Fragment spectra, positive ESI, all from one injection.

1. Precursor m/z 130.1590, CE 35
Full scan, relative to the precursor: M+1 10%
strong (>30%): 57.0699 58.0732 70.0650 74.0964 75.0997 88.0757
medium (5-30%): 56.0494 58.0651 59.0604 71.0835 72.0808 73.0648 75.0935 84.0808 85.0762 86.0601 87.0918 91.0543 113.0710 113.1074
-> Ion formula C8H20N+; adduct and structure open. Possibly formed in the source. Some main peaks are unassigned, so the spectrum may be mixed. RT 4.6 min.

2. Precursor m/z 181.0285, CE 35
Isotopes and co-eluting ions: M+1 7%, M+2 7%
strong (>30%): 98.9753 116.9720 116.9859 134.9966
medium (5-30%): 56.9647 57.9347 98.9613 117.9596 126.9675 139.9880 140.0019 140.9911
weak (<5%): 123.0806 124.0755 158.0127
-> Likely inorganic or metal-containing ion. Confidence 0.80. RT 4.6 min.

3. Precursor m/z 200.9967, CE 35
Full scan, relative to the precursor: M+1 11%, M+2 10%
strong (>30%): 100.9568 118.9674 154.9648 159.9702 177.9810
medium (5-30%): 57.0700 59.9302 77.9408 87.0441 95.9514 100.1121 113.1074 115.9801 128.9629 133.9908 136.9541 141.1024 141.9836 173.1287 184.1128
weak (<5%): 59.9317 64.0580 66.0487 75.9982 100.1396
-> Likely inorganic or metal-containing ion. Confidence 0.80. RT 4.6 min.

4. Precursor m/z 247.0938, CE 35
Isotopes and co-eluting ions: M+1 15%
strong (>30%): 136.0619 [C5H6N5+]
medium (5-30%): 247.0944 [precursor]
-> Ion formula C10H11N6O2+; adduct and structure open. This scan alone may not settle the call. Confidence 0.93. RT 4.6 min.
Candidates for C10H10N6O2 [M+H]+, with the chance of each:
0.08 Nc1ncnc2c1ncn2C1CCC(=O)NC1=O (in silico)
0.04 O=C1CCC(C(=O)Nc2ncnc3nc[nH]c23)N1 (in silico)
0.88 other

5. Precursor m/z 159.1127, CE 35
strong (>30%): 131.1179 [C6H15N2O+]
medium (5-30%): 70.0650 [C4H8N+] 88.0756 [C4H10NO+] 159.1129 [precursor]
weak (<5%): 98.0600 [C5H8NO+] 113.1072 [C6H13N2+]
-> Likely 4-(2-hydroxyethyl)piperazine-1-carbaldehyde, O=CN1CCN(CCO)CC1 (C7H14N2O2, [M+H]+). Confidence 0.74. The spectrum may be mixed. RT 4.6 min.
Candidates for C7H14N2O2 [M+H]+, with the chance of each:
0.74 4-(2-hydroxyethyl)piperazine-1-carbaldehyde, O=CN1CCN(CCO)CC1
0.03 1-(2-hydroxyethyl)-3-methylpiperazin-2-one, CC1NCCN(CCO)C1=O
0.23 other

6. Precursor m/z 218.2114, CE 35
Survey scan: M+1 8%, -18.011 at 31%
strong (>30%): 100.1121 [C6H14N+] 158.1541 [C9H20NO+] 218.2118 [precursor]
medium (5-30%): 55.0542 [C4H7+] 58.0651 [C3H8N+] 86.0965 [C5H12N+] 134.9862 142.1592 [C9H20N+] 146.1542 [C8H20NO+] 176.9969
weak (<5%): 57.0698 [C4H9+] 57.0759 73.0646 [C4H9O+] 88.9209 90.0913 [C4H12NO+] 115.0639 116.9757 118.9675 135.9261 159.9702 173.2028 197.8849 200.2012 [C12H26NO+]
-> C12H28NO2+; most likely C12H27NO2 as [M+H]+. No structure assigned. Confidence 0.85. RT 4.6 min.
Candidates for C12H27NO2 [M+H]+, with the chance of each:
0.33 4-[butyl(3-hydroxybutyl)amino]butan-2-ol, CCCCN(CCC(C)O)CCC(C)O
0.67 other

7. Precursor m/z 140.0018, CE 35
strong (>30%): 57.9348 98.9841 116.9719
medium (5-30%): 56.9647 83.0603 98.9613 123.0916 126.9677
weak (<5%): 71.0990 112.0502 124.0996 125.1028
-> Likely inorganic or metal-containing ion. Confidence 0.80. RT 4.6 min.

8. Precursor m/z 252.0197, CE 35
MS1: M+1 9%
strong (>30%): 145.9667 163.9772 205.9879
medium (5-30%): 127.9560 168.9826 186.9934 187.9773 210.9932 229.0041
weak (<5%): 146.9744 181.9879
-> Likely inorganic or metal-containing ion. Confidence 0.80. RT 4.6 min.

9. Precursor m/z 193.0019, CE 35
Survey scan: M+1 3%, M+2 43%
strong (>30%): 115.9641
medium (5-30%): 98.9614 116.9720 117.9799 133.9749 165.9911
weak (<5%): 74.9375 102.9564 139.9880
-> Likely inorganic or metal-containing ion. Confidence 0.80. RT 4.7 min.

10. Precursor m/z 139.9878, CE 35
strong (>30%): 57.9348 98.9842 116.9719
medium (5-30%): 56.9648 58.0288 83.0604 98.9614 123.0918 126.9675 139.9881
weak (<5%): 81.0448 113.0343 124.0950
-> Likely inorganic or metal-containing ion. This scan alone may not settle the call. Confidence 0.78. The spectrum may be mixed. RT 4.7 min.

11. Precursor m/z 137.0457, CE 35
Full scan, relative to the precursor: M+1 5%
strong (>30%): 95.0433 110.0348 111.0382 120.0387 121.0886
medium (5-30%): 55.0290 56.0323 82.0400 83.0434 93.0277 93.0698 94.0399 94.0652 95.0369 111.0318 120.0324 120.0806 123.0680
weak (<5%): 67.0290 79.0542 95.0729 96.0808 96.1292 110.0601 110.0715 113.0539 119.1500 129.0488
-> Ion formula C5H5N4O+; adduct and structure open. Some main peaks are unassigned, so the spectrum may be mixed. RT 4.7 min.

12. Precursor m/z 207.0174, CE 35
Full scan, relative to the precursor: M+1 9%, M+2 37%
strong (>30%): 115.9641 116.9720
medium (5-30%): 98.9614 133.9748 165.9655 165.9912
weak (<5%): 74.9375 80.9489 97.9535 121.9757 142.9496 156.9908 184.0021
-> Likely inorganic or metal-containing ion. Confidence 0.80. RT 4.7 min.

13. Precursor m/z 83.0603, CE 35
strong (>30%): 83.0602 [precursor]
medium (5-30%): 56.0494 [C3H6N+]
weak (<5%): 61.9888
-> C4H7N2+; most likely C4H6N2 as [M+H]+. No structure assigned. This scan alone may not settle the call. Confidence 0.71. RT 4.7 min.
Candidates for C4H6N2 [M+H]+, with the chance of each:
0.29 Fomepizole, Cc1cn[nH]c1
0.08 1-Methylimidazole, Cn1ccnc1
0.06 4-methylimidazole, Cc1cnc[nH]1
0.57 other

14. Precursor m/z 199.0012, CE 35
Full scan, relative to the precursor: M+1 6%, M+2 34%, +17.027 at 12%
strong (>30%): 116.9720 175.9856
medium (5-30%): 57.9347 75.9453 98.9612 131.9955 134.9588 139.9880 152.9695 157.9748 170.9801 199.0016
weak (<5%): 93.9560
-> Likely inorganic or metal-containing ion. Confidence 0.80. RT 4.7 min.

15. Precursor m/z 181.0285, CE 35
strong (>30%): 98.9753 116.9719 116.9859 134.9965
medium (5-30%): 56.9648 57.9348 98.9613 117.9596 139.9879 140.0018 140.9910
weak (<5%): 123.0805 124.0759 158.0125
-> Likely inorganic or metal-containing ion. Confidence 0.80. RT 4.7 min.

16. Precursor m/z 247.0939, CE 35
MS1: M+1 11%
strong (>30%): 136.0619 [C5H6N5+]
medium (5-30%): 210.9767 247.0947 [precursor]
-> C10H11N6O2+; most likely C10H10N6O2 as [M+H]+. No structure assigned. This scan alone may not settle the call. Confidence 0.77. RT 4.7 min.
Candidates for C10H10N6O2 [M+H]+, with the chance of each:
0.11 Nc1ncnc2c1ncn2C1CCC(=O)NC1=O (in silico)
0.89 other

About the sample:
Organism or sample type: Homo sapiens
Mass spectrometer: Thermo Orbitrap Fusion Lumos Tribrid
Material: pre-infusion CD19 CAR-T cells
Method: HILIC positive mode
Clinical group: leukemia
This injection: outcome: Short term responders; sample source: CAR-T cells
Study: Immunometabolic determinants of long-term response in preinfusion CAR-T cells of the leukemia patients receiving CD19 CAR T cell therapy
